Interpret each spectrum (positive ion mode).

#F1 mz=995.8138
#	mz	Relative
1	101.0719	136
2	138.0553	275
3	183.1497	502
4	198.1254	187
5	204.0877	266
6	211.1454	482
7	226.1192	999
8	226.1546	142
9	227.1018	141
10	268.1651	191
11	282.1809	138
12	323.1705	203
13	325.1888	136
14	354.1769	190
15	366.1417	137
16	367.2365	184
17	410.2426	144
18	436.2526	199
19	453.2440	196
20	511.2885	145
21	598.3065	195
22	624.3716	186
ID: Low-mass fragments fit 101.0719 C4H9N2O+. Formula: undetermined. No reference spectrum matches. tR 4.9 min.

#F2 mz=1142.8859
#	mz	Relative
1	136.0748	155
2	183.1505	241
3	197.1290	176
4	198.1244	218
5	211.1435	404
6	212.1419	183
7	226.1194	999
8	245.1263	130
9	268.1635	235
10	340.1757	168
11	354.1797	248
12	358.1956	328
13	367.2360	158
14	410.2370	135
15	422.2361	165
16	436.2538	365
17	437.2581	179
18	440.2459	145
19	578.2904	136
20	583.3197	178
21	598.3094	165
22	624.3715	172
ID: Formula: undetermined. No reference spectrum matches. tR 5.3 min.

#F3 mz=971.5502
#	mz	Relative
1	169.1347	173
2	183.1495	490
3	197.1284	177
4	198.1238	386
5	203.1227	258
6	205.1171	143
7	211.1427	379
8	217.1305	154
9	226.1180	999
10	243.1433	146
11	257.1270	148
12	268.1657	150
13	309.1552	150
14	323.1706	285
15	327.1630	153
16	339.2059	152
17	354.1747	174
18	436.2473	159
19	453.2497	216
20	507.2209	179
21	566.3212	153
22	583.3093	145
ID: Low-mass fragments fit 169.1347 C9H17N2O+. Formula: undetermined. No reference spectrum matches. tR 5.3 min.

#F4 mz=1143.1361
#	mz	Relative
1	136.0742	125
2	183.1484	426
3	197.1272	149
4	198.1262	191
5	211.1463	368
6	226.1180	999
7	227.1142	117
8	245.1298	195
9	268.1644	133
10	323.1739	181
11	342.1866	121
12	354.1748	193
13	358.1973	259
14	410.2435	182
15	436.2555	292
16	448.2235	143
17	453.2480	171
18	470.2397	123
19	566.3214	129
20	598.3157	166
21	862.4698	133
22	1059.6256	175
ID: Formula: undetermined. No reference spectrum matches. tR 5.4 min.

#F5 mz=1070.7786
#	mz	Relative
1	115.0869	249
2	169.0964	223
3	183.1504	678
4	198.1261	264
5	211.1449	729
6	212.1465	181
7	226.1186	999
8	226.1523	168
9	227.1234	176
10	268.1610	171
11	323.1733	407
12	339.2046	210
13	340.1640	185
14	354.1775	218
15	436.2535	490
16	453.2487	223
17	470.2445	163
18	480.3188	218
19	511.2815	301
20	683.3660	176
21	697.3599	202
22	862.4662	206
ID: Low-mass fragments fit 115.0869 C5H11N2O+. Formula: undetermined. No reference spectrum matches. tR 5.4 min.

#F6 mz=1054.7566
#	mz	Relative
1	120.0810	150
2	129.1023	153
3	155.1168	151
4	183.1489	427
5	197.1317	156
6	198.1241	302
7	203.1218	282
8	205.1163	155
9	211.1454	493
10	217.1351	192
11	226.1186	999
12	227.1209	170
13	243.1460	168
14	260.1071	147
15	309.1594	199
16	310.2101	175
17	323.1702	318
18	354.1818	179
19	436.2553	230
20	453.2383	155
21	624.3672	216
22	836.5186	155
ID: Low-mass fragments fit 120.0810 C8H10N+. Formula: undetermined. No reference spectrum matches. tR 5.5 min.

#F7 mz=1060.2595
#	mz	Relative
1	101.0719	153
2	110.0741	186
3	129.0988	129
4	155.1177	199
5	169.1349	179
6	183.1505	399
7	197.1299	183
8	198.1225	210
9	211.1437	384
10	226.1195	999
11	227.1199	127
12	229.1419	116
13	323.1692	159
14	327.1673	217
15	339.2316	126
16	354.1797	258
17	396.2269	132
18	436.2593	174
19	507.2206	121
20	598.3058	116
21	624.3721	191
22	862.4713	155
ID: Low-mass fragments fit 169.1349 C9H17N2O+, 101.0719 C4H9N2O+. Formula: undetermined. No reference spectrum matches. tR 5.5 min.

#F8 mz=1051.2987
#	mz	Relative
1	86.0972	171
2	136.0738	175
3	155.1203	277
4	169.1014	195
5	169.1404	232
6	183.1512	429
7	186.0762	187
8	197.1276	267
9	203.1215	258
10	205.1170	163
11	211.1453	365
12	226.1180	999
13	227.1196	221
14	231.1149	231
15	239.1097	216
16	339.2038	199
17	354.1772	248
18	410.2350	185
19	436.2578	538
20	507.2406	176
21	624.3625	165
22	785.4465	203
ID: Low-mass fragments fit 169.1014 C13H13+, 86.0972 C5H12N+. Formula: undetermined. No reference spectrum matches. tR 5.7 min.

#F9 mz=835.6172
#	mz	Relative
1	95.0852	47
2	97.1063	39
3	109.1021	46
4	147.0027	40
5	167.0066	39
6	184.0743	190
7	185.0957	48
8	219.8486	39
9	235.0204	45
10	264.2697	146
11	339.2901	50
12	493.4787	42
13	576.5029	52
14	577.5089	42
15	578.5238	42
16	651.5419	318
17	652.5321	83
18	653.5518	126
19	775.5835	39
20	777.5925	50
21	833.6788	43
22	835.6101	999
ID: Low-mass fragments fit 109.1021 C8H13+, 95.0852 C7H11+. Formula: undetermined. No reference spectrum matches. tR 9.1 min.

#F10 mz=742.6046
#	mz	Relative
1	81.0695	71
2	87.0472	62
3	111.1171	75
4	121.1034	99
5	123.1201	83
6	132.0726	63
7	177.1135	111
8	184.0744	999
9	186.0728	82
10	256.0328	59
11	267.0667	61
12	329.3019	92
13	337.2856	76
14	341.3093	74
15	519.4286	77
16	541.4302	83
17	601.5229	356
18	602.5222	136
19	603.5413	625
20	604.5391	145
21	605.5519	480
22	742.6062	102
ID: Low-mass fragments fit 111.1171 C8H15+, 81.0695 C6H9+. Formula: undetermined. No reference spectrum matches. tR 9.2 min.

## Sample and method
Species: Homo sapiens
MS platform: maXis
Method: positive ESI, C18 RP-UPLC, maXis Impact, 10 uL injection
Extract: methanol-water (4:1)
Clinical group: healthy
Material: breast milk
Repository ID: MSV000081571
